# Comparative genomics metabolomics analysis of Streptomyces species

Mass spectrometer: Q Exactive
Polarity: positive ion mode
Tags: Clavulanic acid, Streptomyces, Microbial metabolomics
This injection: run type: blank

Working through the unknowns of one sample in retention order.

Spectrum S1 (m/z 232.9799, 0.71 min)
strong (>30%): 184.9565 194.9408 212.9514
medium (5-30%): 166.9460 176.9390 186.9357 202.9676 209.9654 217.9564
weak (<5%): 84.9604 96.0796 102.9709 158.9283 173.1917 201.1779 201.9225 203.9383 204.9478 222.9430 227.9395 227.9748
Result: Likely inorganic or metal-containing ion. Confidence 0.80.

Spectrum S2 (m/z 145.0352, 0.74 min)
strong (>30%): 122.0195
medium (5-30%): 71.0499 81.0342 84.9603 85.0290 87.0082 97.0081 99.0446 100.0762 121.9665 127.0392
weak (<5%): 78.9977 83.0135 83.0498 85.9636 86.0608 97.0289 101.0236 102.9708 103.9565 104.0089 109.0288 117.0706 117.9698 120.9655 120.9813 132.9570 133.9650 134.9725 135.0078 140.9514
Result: No confident match or formula.

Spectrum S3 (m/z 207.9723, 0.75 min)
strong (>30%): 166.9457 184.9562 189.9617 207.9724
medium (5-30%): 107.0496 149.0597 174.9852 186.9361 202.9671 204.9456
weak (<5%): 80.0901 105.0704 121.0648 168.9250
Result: Likely inorganic or metal-containing ion. Confidence 0.80.

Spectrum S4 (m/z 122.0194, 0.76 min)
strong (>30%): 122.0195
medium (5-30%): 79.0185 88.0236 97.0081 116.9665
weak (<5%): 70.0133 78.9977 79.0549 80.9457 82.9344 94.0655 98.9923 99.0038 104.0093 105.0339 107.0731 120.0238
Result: No annotation.

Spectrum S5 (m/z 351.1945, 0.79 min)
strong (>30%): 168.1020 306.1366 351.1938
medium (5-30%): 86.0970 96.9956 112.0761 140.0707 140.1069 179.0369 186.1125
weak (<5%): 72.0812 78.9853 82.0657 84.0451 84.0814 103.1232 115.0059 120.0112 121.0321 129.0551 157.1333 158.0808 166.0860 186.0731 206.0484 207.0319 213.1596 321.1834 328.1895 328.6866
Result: Not annotated.

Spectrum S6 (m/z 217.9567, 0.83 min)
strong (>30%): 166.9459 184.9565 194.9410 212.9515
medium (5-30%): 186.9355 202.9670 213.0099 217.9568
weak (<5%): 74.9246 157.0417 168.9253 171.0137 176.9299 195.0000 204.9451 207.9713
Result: Likely inorganic or metal-containing ion. Confidence 0.80.

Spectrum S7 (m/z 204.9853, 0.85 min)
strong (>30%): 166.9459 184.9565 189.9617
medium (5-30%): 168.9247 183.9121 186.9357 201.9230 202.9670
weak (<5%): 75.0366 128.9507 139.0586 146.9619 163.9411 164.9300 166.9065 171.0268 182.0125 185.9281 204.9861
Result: Likely inorganic or metal-containing ion. Confidence 0.65.

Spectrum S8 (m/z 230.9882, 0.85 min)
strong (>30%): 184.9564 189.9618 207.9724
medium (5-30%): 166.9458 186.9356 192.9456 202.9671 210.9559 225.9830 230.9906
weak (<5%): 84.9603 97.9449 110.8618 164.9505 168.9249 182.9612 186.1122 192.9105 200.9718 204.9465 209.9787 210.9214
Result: Likely inorganic or metal-containing ion. Confidence 0.80.

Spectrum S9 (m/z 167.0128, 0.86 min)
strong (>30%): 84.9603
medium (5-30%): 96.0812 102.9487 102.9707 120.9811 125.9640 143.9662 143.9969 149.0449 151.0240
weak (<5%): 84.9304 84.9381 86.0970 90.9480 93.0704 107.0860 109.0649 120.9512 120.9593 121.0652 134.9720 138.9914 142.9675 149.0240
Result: Likely inorganic or metal-containing ion. Confidence 0.80.

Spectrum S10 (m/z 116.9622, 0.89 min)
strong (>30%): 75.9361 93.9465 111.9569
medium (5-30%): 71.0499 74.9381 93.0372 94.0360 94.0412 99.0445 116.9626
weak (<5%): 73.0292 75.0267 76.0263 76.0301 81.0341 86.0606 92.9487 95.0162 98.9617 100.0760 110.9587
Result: Not annotated.

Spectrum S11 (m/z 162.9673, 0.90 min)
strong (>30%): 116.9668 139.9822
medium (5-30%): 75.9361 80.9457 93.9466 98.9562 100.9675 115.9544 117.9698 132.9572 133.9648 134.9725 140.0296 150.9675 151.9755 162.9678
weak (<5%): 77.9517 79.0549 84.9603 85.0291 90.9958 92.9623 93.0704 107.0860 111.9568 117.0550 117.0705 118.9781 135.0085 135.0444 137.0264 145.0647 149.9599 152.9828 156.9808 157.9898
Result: Likely inorganic or metal-containing ion. Confidence 0.80.

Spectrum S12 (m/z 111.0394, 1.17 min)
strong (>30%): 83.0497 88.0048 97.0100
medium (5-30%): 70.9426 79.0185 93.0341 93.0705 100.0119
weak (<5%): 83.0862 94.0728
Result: No annotation.

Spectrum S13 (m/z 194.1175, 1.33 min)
strong (>30%): 135.0440 [C8H7O2+ loss of C3H9N] 194.1175 [precursor]
medium (5-30%): 107.0494 [C7H7O+ loss of C4H9NO]
Result: Composition C11H16NO2+; not identified further. Confidence 0.99.

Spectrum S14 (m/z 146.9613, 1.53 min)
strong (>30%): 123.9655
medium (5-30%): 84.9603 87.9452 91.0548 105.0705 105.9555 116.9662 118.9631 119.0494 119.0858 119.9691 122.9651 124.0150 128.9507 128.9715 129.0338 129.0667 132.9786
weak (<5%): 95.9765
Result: Likely inorganic or metal-containing ion. Confidence 0.65.

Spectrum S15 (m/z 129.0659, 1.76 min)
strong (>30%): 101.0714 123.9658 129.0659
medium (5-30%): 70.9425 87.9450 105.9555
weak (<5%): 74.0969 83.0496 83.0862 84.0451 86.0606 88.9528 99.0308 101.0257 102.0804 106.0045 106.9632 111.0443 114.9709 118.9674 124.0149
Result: Composition C5H9N2O2+; not identified further.

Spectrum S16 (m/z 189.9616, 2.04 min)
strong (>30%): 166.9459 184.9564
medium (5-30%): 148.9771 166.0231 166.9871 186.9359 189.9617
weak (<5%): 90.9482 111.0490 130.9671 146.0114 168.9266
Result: Likely inorganic or metal-containing ion. Confidence 0.80.
